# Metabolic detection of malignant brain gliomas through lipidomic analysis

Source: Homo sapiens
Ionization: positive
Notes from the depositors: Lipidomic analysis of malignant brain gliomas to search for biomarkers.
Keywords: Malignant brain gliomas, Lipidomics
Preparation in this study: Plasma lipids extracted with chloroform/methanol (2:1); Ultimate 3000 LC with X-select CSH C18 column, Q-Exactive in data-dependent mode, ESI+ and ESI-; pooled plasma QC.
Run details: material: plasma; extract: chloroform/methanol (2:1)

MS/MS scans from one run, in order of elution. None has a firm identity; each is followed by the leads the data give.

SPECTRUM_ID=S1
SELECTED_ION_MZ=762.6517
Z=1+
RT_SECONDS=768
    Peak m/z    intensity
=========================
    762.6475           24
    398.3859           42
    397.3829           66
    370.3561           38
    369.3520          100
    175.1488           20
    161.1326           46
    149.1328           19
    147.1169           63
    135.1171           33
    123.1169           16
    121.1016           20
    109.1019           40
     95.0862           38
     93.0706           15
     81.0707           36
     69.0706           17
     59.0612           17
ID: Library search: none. No formula scored well. Low-mass fragments fit 161.1326 C12H17+, 149.1328 C11H17+, 147.1169 C11H15+, 135.1171 C10H15+, 123.1169 C9H15+, 121.1016 C9H13+, 109.1019 C8H13+, 95.0862 C7H11+, 93.0706 C7H9+, 81.0707 C6H9+, 69.0706 C5H9+, 59.0612 C2H7N2+.

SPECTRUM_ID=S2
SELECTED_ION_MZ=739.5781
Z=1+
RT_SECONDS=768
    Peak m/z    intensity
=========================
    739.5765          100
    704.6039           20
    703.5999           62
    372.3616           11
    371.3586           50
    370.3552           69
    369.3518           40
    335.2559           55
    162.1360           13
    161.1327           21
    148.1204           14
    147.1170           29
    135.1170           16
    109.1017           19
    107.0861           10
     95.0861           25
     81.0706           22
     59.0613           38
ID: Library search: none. No formula scored well. Low-mass fragments fit 161.1327 C12H17+, 147.1170 C11H15+, 135.1170 C10H15+, 109.1017 C8H13+, 107.0861 C8H11+, 95.0861 C7H11+, 81.0706 C6H9+, 59.0613 C2H7N2+.

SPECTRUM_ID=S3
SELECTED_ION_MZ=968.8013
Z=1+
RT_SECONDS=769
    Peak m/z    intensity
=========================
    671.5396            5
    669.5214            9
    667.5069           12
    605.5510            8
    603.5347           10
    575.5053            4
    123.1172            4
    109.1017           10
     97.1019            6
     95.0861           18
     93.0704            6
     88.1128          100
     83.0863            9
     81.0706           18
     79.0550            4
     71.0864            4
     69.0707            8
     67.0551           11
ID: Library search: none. No formula scored well. Low-mass fragments fit 109.1017 C8H13+, 97.1019 C7H13+, 95.0861 C7H11+, 93.0704 C7H9+, 88.1128 C5H14N+, 83.0863 C6H11+, 81.0706 C6H9+, 69.0707 C5H9+, 67.0551 C5H7+.

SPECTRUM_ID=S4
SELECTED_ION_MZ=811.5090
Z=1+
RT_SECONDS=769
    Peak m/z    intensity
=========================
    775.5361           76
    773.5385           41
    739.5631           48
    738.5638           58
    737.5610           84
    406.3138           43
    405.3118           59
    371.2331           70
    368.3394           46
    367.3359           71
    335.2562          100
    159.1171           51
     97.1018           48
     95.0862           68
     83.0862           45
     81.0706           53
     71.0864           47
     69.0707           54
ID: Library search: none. No formula scored well. Losses from the precursor: HCl to 775.5361. Low-mass fragments fit 159.1171 C12H15+, 97.1018 C7H13+, 95.0862 C7H11+, 83.0862 C6H11+, 81.0706 C6H9+, 71.0864 C5H11+, 69.0707 C5H9+.

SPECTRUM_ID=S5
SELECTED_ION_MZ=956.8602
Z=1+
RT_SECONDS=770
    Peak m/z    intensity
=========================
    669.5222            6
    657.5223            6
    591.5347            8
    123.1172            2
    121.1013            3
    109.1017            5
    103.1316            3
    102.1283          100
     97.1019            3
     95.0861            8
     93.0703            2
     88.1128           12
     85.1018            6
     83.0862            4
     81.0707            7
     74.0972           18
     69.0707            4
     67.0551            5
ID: Best ion formula, uncertain: C61H114NO6+. A better scan would help confirm this. Confidence 0.84.
Peaks:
- 67.0551 C5H7+
- 69.0707 C5H9+
- 81.0707 C6H9+
- 83.0862 C6H11+
- 85.1018 C6H13+
- 95.0861 C7H11+
- 109.1017 C8H13+
- 591.5347 C38H71O4+

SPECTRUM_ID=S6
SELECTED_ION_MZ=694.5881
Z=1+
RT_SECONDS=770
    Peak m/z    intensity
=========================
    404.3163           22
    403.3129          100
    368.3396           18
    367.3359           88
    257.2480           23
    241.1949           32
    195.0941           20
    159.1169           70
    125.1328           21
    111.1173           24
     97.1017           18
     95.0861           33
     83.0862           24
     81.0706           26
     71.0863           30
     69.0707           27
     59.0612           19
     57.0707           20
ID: C43H81ClNO3+; most likely C43H77ClO3 as [M+NH4]+. No structure assigned. Likely class: Steroids and steroid derivatives. Confidence 0.80.
Possible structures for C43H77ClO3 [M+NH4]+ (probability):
- CCCCCCCCCCCCCCCC(=O)OC1CCC2(C)C3CCC4(C)C(C(C)CCCC(C)C)CCC4C3CC(Cl)C2(O)C1 (in silico) 0.11
- CCCCCCCCCCCCCCCC(=O)OC1CC2C3CCC(C(C)CCCC(C)C)C3(C)CCC2C2(C)CCC(Cl)CC12O (in silico) 0.04
- other 0.85
Peaks:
- 57.0707 C4H9+
- 69.0707 C5H9+
- 71.0863 C5H11+
- 81.0706 C6H9+
- 83.0862 C6H11+
- 95.0861 C7H11+
- 97.1017 C7H13+
- 111.1173 C8H15+
- 125.1328 C9H17+
- 159.1169 C12H15+
- 195.0941 C12H16Cl+
- 241.1949 C18H25+
- 257.2480 C16H33O2+
- 367.3359 C27H43+

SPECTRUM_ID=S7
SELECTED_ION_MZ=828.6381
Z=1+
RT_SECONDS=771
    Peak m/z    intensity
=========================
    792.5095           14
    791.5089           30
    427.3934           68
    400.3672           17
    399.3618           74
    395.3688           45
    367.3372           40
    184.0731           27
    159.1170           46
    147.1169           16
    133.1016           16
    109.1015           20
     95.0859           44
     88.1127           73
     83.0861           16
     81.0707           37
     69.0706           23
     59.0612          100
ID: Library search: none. No formula scored well. Low-mass fragments fit 159.1170 C12H15+, 147.1169 C11H15+, 133.1016 C10H13+, 109.1015 C8H13+, 95.0859 C7H11+, 88.1127 C5H14N+, 83.0861 C6H11+, 81.0707 C6H9+, 69.0706 C5H9+, 59.0612 C2H7N2+.

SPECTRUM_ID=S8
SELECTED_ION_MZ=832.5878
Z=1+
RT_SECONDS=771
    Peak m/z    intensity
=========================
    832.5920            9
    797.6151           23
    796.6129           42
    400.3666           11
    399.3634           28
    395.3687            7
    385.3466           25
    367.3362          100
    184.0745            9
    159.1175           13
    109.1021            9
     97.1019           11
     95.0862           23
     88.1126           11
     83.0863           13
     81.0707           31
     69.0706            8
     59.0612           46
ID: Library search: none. No formula scored well. Losses from the precursor: HCl to 796.6129. Low-mass fragments fit 159.1175 C12H15+, 109.1021 C8H13+, 97.1019 C7H13+, 95.0862 C7H11+, 88.1126 C5H14N+, 83.0863 C6H11+, 81.0707 C6H9+, 69.0706 C5H9+, 59.0612 C2H7N2+.

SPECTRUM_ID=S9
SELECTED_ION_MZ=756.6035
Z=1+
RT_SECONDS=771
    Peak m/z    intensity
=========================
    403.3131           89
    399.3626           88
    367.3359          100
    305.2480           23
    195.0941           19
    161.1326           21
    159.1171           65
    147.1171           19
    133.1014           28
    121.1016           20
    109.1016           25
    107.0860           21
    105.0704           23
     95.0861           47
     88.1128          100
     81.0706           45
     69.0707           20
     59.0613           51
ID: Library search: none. No formula scored well. Low-mass fragments fit 161.1326 C12H17+, 159.1171 C12H15+, 147.1171 C11H15+, 133.1014 C10H13+, 121.1016 C9H13+, 109.1016 C8H13+, 107.0860 C8H11+, 105.0704 C8H9+, 95.0861 C7H11+, 88.1128 C5H14N+, 81.0706 C6H9+, 69.0707 C5H9+, 59.0613 C2H7N2+.

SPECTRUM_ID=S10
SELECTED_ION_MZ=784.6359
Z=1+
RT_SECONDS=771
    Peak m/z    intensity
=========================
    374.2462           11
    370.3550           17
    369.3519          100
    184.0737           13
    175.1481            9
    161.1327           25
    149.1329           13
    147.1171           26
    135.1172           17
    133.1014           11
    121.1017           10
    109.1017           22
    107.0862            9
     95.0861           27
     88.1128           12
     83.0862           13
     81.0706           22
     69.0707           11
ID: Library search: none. No formula scored well. Low-mass fragments fit 161.1327 C12H17+, 149.1329 C11H17+, 147.1171 C11H15+, 135.1172 C10H15+, 133.1014 C10H13+, 121.1017 C9H13+, 109.1017 C8H13+, 107.0862 C8H11+, 95.0861 C7H11+, 88.1128 C5H14N+, 83.0862 C6H11+, 81.0706 C6H9+, 69.0707 C5H9+.

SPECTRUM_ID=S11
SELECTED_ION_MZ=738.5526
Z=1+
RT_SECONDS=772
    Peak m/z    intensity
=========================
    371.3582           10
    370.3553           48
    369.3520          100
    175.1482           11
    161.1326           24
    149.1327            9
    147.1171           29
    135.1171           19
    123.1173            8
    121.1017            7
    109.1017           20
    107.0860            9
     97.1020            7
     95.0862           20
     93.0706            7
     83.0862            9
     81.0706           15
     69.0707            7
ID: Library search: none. No formula scored well. Low-mass fragments fit 161.1326 C12H17+, 149.1327 C11H17+, 147.1171 C11H15+, 135.1171 C10H15+, 123.1173 C9H15+, 121.1017 C9H13+, 109.1017 C8H13+, 107.0860 C8H11+, 97.1020 C7H13+, 95.0862 C7H11+, 93.0706 C7H9+, 83.0862 C6H11+, 81.0706 C6H9+, 69.0707 C5H9+.

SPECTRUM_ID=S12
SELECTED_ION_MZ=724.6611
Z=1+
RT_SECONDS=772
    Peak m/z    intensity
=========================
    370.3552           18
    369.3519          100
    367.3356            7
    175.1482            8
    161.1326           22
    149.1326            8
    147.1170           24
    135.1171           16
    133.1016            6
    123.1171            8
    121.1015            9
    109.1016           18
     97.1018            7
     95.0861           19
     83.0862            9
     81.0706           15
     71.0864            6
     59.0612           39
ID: Tentatively the lipid CE 21:2;O (C48H82O3, [M+NH4]+). Confidence 0.80.
Peaks:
- 71.0864 C5H11+
- 81.0706 C6H9+
- 83.0862 C6H11+
- 95.0861 C7H11+
- 97.1018 C7H13+
- 109.1016 C8H13+
- 121.1015 C9H13+
- 123.1171 C9H15+
- 133.1016 C10H13+
- 135.1171 C10H15+
- 147.1170 C11H15+
- 149.1326 C11H17+
- 161.1326 C12H17+
- 175.1482 C13H19+
- 367.3356 C27H43+
- 369.3519 C27H45+

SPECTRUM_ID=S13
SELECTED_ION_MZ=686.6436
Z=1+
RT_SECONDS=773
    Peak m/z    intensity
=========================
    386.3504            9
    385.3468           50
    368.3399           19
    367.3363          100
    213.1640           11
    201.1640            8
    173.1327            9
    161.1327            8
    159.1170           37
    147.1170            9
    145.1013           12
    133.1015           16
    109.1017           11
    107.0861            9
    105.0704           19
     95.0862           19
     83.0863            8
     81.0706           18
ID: [M+NH4]+ of C45H80O3; a weak lead is CCCCCCCCCCCCCCCCCC(=O)OC1CCC2(C)C3CCC4(C)C(C(C)CCCC(C)C)CCC4C3CC3OC32C1 or something close to it. Confidence 0.52.
Possible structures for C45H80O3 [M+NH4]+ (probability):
- CCCCCCCCCCCCCCCCCC(=O)OC1CCC2(C)C3CCC4(C)C(C(C)CCCC(C)C)CCC4C3CC3OC32C1 0.19
- CCCCCCCCCCCCCCCCCC(=O)OC1CC(O)CC2=CCC3C4CCC(C(C)CCCC(C)C)C4(C)CCC3C21C 0.08
- CCCCCCCCCCCCCCCCCC(=O)OC1CCC2(C)C(=CC(O)C3C2CCC2(C)C(C(C)CCCC(C)C)CCC32)C1 0.05
- other 0.68
Peaks:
- 81.0706 C6H9+
- 83.0863 C6H11+
- 95.0862 C7H11+
- 105.0704 C8H9+
- 107.0861 C8H11+
- 109.1017 C8H13+
- 133.1015 C10H13+
- 145.1013 C11H13+
- 147.1170 C11H15+
- 159.1170 C12H15+
- 161.1327 C12H17+
- 173.1327 C13H17+
- 201.1640 C15H21+
- 213.1640 C16H21+
- 367.3363 C27H43+
- 385.3468 C27H45O+

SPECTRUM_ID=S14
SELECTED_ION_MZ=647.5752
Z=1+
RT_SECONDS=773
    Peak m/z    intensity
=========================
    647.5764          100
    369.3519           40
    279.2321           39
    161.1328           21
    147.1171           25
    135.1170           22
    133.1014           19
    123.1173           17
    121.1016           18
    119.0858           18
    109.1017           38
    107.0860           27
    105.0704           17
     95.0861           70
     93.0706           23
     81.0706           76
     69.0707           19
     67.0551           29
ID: Tentatively the lipid CE 18:3 (C45H74O2, [M+H]+). Confidence 0.58.
Peaks:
- 67.0551 C5H7+
- 69.0707 C5H9+
- 81.0706 C6H9+
- 93.0706 C7H9+
- 95.0861 C7H11+
- 105.0704 C8H9+
- 107.0860 C8H11+
- 109.1017 C8H13+
- 119.0858 C9H11+
- 121.1016 C9H13+
- 123.1173 C9H15+
- 133.1014 C10H13+
- 135.1170 C10H15+
- 147.1171 C11H15+
- 161.1328 C12H17+
- 279.2321 C18H31O2+
- 369.3519 C27H45+
- 647.5764 C45H75O2+ (precursor)

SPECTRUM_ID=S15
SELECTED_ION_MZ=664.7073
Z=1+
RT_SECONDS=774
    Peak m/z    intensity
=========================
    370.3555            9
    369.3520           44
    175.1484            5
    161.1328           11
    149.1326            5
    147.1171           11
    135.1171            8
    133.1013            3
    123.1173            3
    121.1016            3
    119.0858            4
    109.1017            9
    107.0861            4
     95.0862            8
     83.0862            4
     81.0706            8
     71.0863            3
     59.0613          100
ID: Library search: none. No formula scored well. Low-mass fragments fit 161.1328 C12H17+, 147.1171 C11H15+, 135.1171 C10H15+, 109.1017 C8H13+, 95.0862 C7H11+, 81.0706 C6H9+, 59.0613 C2H7N2+.

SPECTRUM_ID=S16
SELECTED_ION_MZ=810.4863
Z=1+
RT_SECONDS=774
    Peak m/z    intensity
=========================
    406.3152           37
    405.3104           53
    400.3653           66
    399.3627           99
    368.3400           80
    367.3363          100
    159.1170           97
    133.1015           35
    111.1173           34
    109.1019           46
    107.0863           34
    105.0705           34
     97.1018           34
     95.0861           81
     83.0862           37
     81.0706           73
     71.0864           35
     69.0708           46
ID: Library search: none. No formula scored well. Low-mass fragments fit 159.1170 C12H15+, 133.1015 C10H13+, 111.1173 C8H15+, 109.1019 C8H13+, 107.0863 C8H11+, 105.0705 C8H9+, 97.1018 C7H13+, 95.0861 C7H11+, 83.0862 C6H11+, 81.0706 C6H9+, 71.0864 C5H11+, 69.0708 C5H9+.

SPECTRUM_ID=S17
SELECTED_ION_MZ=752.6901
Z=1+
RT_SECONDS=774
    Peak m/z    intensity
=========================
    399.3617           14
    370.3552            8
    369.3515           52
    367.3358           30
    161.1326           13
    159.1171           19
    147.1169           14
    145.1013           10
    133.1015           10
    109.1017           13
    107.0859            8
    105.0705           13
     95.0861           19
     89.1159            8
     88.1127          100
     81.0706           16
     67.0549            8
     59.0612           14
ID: Best ion formula, uncertain: C50H90NO3+. Confidence 0.74.
Peaks:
- 67.0549 C5H7+
- 81.0706 C6H9+
- 95.0861 C7H11+
- 105.0705 C8H9+
- 107.0859 C8H11+
- 109.1017 C8H13+
- 133.1015 C10H13+
- 145.1013 C11H13+
- 147.1169 C11H15+
- 159.1171 C12H15+
- 161.1326 C12H17+
- 367.3358 C27H43+
- 369.3515 C27H45+
- 399.3617 C28H47O+

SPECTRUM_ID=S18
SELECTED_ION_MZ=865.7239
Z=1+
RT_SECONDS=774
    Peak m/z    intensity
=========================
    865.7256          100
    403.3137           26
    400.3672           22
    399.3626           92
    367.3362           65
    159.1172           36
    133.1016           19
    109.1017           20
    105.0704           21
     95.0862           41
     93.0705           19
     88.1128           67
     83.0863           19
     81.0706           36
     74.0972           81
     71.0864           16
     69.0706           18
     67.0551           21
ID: C54H98NaO6+; most likely C54H98O6 as [M+Na]+. No structure assigned. A better scan would help confirm this. Confidence 0.85.
Peaks:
- 67.0551 C5H7+
- 69.0706 C5H9+
- 71.0864 C5H11+
- 81.0706 C6H9+
- 83.0863 C6H11+
- 93.0705 C7H9+
- 95.0862 C7H11+
- 105.0704 C8H9+
- 109.1017 C8H13+
- 133.1016 C10H13+
- 159.1172 C12H15+
- 865.7256 C54H98NaO6+ (precursor)

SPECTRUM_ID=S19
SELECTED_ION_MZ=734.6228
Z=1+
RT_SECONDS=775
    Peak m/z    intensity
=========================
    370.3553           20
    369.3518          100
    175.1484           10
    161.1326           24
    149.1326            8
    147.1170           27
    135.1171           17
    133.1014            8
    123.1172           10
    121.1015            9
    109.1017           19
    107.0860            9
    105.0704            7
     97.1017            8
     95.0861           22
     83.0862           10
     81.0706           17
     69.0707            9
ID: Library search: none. Ranked ion formulas (unconfirmed): C52H80NO+ (score 0.12, explains 94%). Low-mass fragments fit 161.1326 C12H17+, 149.1326 C11H17+, 147.1170 C11H15+, 135.1171 C10H15+, 133.1014 C10H13+, 123.1172 C9H15+, 121.1015 C9H13+, 109.1017 C8H13+, 107.0860 C8H11+, 105.0704 C8H9+, 97.1017 C7H13+, 95.0861 C7H11+, 83.0862 C6H11+, 81.0706 C6H9+, 69.0707 C5H9+.

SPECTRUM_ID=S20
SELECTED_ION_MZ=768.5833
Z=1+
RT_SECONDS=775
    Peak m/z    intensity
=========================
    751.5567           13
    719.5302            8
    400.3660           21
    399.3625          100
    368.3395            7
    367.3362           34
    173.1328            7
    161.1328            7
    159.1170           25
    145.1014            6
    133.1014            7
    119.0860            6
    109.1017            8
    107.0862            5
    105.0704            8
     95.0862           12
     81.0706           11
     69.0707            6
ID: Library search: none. No formula scored well. Losses from the precursor: NH3 to 751.5567. Low-mass fragments fit 173.1328 C13H17+, 161.1328 C12H17+, 159.1170 C12H15+, 145.1014 C11H13+, 133.1014 C10H13+, 119.0860 C9H11+, 109.1017 C8H13+, 107.0862 C8H11+, 105.0704 C8H9+, 95.0862 C7H11+, 81.0706 C6H9+, 69.0707 C5H9+.

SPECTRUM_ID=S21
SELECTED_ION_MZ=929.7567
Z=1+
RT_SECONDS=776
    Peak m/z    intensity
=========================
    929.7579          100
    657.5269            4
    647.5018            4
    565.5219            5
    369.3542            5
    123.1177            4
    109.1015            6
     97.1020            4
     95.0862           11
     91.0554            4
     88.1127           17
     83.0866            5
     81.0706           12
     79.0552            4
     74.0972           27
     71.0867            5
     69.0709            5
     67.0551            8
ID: Ion formula C59H102NaO6+; adduct and structure open. Confidence 0.90.
Peaks:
- 67.0551 C5H7+
- 69.0709 C5H9+
- 71.0867 C5H11+
- 79.0552 C6H7+
- 81.0706 C6H9+
- 83.0866 C6H11+
- 91.0554 C7H7+
- 95.0862 C7H11+
- 97.1020 C7H13+
- 109.1015 C8H13+
- 123.1177 C9H15+
- 369.3542 C27H45+
- 657.5269 C43H70NaO3+
- 929.7579 C59H102NaO6+ (precursor)

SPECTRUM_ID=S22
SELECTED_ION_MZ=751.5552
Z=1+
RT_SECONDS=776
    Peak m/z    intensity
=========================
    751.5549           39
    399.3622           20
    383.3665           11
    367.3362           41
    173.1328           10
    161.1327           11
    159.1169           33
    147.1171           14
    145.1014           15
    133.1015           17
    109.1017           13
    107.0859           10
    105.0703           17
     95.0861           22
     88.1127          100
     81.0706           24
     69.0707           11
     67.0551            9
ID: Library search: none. No formula scored well. Low-mass fragments fit 173.1328 C13H17+, 161.1327 C12H17+, 159.1169 C12H15+, 147.1171 C11H15+, 145.1014 C11H13+, 133.1015 C10H13+, 109.1017 C8H13+, 107.0859 C8H11+, 105.0703 C8H9+, 95.0861 C7H11+, 88.1127 C5H14N+, 81.0706 C6H9+, 69.0707 C5H9+, 67.0551 C5H7+.

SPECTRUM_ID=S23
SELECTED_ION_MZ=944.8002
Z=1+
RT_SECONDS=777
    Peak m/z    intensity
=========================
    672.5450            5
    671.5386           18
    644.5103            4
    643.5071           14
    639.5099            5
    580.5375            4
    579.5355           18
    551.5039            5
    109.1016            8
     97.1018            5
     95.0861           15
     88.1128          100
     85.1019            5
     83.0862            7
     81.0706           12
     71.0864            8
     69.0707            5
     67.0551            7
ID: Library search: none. No formula scored well. Low-mass fragments fit 109.1016 C8H13+, 95.0861 C7H11+, 88.1128 C5H14N+, 85.1019 C6H13+, 83.0862 C6H11+, 81.0706 C6H9+, 71.0864 C5H11+, 69.0707 C5H9+, 67.0551 C5H7+.

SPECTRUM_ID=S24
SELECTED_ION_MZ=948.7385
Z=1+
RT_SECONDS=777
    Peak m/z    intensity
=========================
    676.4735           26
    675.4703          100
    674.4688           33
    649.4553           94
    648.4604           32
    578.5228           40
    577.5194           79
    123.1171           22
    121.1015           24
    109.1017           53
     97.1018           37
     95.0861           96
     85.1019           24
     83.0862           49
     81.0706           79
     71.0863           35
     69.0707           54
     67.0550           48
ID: Best ion formula, uncertain: C58H103KNO6+. Another ion of the same compound would help confirm this. Confidence 0.71.
Peaks:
- 67.0550 C5H7+
- 69.0707 C5H9+
- 71.0863 C5H11+
- 81.0706 C6H9+
- 83.0862 C6H11+
- 85.1019 C6H13+
- 95.0861 C7H11+
- 97.1018 C7H13+
- 109.1017 C8H13+
- 121.1015 C9H13+
- 123.1171 C9H15+
- 577.5194 C37H69O4+
- 578.5228 C39H71K+•
- 648.4604 C36H67KNO6+
- 674.4688 C42H67KO4+•

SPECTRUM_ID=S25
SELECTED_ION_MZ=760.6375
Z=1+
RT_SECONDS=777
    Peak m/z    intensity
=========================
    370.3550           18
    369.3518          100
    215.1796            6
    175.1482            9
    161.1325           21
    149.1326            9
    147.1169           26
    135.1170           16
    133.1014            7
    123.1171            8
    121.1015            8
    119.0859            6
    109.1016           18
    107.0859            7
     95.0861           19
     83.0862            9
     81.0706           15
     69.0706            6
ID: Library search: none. No formula scored well. Low-mass fragments fit 161.1325 C12H17+, 149.1326 C11H17+, 147.1169 C11H15+, 135.1170 C10H15+, 133.1014 C10H13+, 123.1171 C9H15+, 121.1015 C9H13+, 119.0859 C9H11+, 109.1016 C8H13+, 107.0859 C8H11+, 95.0861 C7H11+, 83.0862 C6H11+, 81.0706 C6H9+, 69.0706 C5H9+.
